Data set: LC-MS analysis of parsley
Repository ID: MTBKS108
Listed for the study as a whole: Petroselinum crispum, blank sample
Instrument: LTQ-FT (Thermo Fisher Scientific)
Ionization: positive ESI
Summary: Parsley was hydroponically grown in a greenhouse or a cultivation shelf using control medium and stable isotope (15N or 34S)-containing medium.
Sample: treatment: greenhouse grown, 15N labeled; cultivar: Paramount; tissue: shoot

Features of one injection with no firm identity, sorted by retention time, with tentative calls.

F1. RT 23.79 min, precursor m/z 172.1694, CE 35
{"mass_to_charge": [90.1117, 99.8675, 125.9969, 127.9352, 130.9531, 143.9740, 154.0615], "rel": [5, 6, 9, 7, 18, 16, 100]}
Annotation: Tentative composition C10H22NO+. Some main peaks are unassigned, so the spectrum may be mixed.

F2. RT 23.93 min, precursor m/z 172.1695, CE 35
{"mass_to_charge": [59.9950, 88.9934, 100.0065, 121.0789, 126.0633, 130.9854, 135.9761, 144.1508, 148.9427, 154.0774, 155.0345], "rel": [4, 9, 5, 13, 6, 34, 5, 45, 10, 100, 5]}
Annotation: Tentative composition C10H22NO+. Some main peaks are unassigned, so the spectrum may be mixed.

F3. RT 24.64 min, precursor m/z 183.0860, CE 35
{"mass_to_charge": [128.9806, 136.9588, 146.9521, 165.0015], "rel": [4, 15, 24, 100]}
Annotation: Tentative composition C6H15O6+. Some main peaks are unassigned, so the spectrum may be mixed.

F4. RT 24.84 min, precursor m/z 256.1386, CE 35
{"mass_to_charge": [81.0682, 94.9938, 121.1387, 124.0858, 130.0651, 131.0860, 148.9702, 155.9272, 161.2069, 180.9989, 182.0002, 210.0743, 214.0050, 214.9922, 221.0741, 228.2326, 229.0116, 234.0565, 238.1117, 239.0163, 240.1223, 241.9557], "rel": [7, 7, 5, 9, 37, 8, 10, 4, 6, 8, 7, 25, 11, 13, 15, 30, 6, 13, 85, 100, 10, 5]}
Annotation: No confident match or formula.

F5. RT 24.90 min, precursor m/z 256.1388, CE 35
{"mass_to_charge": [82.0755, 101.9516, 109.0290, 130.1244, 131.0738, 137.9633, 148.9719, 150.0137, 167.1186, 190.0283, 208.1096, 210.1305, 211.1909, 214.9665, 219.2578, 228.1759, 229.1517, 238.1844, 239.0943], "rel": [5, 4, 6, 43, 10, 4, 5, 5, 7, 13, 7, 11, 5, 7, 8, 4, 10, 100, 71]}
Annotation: Not annotated.

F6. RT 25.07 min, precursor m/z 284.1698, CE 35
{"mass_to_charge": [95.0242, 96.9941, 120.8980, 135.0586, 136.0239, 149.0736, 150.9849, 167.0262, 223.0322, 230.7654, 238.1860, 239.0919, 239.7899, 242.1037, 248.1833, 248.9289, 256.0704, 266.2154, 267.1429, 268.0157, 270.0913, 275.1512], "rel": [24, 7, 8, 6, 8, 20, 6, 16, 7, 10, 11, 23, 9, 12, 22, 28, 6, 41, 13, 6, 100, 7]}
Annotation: Losses from the precursor: NH3 to 267.1429.

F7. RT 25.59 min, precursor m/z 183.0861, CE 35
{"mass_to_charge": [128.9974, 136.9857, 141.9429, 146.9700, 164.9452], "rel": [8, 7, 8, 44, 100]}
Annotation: Tentative composition C6H15O6+. Some main peaks are unassigned, so the spectrum may be mixed.

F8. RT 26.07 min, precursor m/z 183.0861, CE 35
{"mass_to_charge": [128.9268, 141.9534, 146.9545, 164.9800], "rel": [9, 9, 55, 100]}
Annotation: Tentative composition C6H15O6+. Some main peaks are unassigned, so the spectrum may be mixed.

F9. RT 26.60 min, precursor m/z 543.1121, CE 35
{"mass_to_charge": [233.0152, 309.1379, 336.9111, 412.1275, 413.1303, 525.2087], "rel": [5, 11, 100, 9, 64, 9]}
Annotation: Candidate ion formulas, none certain: C16H30N2NaO13P2+ (score 0.08, explains 87%).

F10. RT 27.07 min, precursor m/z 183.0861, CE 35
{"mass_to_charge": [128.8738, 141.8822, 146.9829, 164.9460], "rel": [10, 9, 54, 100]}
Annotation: Tentative composition C6H15O6+. Some main peaks are unassigned, so the spectrum may be mixed.

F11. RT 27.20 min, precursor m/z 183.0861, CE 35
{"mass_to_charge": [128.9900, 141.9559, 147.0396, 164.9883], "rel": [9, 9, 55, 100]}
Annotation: Tentative composition C6H15O6+. A better scan would help confirm this. Some main peaks are unassigned, so the spectrum may be mixed.

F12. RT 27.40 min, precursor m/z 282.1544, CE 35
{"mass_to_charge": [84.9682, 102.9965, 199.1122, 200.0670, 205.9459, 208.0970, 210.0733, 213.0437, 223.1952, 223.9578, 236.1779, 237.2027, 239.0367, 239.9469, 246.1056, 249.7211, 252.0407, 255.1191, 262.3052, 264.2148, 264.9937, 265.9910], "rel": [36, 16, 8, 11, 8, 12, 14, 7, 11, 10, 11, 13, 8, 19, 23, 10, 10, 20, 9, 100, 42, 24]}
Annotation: No confident match or formula.

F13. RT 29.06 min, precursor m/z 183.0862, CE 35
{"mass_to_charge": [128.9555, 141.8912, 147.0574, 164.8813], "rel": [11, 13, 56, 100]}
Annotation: Tentative composition C6H15O6+. Some main peaks are unassigned, so the spectrum may be mixed.

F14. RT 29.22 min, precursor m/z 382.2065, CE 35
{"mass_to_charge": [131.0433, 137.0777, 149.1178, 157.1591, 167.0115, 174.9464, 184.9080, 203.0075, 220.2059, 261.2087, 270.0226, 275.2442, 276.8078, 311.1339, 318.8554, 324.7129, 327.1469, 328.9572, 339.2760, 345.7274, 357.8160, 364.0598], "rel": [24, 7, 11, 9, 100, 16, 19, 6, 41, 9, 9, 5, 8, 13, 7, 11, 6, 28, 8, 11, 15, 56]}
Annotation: Unknown.

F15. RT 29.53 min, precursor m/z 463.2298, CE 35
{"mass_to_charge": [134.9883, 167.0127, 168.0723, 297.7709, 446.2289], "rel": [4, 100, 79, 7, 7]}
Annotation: No annotation.
